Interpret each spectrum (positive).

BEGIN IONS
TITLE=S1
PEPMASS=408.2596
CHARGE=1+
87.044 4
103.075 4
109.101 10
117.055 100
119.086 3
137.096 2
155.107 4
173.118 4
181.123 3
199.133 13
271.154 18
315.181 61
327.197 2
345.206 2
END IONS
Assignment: Likely formula C19H34O8 ([M+NH4]+, ion C19H38NO8+). Eluted at 9.4 min.
Annotated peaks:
  87.044: C4H7O2+
  103.075: C5H11O2+
  109.101: C8H13+
  117.055: C5H9O3+
  173.118: C9H17O3+
  199.133: C11H19O3+
  315.181: C16H27O6+ loss of C3H11NO2

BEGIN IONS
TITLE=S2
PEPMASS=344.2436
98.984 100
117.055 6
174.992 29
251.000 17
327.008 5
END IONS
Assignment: Ion formula probably C18H34NO5+. Another ion of the same compound would help confirm this. Much of the strong signal is not assigned to this ion. Eluted at 9.4 min.

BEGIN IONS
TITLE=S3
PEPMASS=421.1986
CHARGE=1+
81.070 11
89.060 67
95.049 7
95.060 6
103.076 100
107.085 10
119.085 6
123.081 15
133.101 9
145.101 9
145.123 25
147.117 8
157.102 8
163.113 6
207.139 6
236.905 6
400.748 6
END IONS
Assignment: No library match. Tentative formulas, best first: C22H25N6O3+ 0.17. Low-mass fragments fit 157.102 C12H13+, 147.117 C11H15+, 145.123 C8H17O2+, 145.101 C11H13+, 133.101 C10H13+, 123.081 C8H11O+, 119.085 C9H11+, 107.085 C8H11+, 103.076 C5H11O2+, 95.060 C5H7N2+, 95.049 C6H7O+, 89.060 C4H9O2+, 81.070 C6H9+. Eluted at 9.4 min.

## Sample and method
Source given for the study: environmental samples
MS platform: Q Exactive
Sample: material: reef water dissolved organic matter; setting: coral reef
Study: Moorea2021 Diel PearlJam Recharge
Keywords: Coral reefs, DOM
